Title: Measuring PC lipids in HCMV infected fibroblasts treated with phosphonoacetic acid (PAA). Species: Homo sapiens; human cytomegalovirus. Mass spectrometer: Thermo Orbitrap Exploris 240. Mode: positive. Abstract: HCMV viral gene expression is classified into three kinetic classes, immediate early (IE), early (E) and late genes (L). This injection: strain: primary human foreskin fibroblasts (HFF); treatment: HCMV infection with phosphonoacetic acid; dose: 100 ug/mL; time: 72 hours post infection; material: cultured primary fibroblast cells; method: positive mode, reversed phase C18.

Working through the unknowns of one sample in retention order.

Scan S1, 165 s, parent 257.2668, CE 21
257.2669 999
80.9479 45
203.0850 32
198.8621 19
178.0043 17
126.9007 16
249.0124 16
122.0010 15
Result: Best ion formula, uncertain: C16H34NO+. What was isolated is the M+1 isotope of that ion.

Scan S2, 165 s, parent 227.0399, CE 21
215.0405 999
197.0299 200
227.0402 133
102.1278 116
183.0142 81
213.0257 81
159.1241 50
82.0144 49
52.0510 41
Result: Neutral losses: CH2O to 197.0299. No formula scored well. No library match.

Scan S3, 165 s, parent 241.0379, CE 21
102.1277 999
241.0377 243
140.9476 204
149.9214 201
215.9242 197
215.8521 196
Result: Likely inorganic or metal-containing ion.

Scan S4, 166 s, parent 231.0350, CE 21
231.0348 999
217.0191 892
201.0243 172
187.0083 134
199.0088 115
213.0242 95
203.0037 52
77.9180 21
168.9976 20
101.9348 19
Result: Likely metal adduct ion.

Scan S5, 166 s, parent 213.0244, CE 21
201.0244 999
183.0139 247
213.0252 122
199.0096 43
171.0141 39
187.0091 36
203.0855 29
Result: Neutral losses: CH2O to 183.0139. Formula candidates: C6H13O4S2+, score 0.50; C9H10ClN2S+, score 0.46. The first would be C6H12O4S2 as [M+H]+. Under C6H13O4S2+: peaks explained: 199.0096 C5H11O4S2+, 183.0139 C5H11O3S2+. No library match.

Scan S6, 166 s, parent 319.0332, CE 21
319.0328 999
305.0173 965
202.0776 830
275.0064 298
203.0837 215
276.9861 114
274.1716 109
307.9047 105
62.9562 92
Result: Neutral losses: C3H6 to 276.9861. Formula candidates: C16H16BrO2+, score 0.10. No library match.

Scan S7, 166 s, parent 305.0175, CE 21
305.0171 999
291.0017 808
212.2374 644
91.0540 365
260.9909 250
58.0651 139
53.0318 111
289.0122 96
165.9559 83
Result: No formula scored well. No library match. The spectrum may be mixed.

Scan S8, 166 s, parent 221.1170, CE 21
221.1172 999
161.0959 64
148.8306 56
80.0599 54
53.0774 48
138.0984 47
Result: Best ion formula, uncertain: C13H17O3+. A better scan would help confirm this.
